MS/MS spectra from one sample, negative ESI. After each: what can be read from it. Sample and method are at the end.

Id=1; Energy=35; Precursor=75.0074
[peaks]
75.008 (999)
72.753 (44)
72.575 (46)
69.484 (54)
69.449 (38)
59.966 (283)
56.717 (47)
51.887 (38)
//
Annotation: Reads as inorganic or metal-containing ion. A better scan would help confirm this. tR 4.3 min.

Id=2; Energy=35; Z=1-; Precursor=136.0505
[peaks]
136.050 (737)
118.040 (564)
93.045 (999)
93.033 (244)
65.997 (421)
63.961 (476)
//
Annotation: Mass differences fit H2O to 118.040, HNCO to 93.045. tR 4.2 min.

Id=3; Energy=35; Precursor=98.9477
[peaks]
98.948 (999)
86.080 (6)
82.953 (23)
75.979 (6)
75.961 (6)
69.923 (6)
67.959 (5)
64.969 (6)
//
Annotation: Reads as inorganic or metal-containing ion. tR 4.3 min.

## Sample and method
MS platform: Q Exactive
Preparation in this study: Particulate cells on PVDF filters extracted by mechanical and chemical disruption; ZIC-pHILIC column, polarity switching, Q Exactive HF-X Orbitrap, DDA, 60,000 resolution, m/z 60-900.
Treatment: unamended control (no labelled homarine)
Setting: Puget Sound seawater, 8 m depth, summer
Time: 0 hours
Latitude and longitude as deposited: 48.15 N, 123.01 W
Material: marine particulate matter on filter
Method: HILIC negative mode DDA
Study: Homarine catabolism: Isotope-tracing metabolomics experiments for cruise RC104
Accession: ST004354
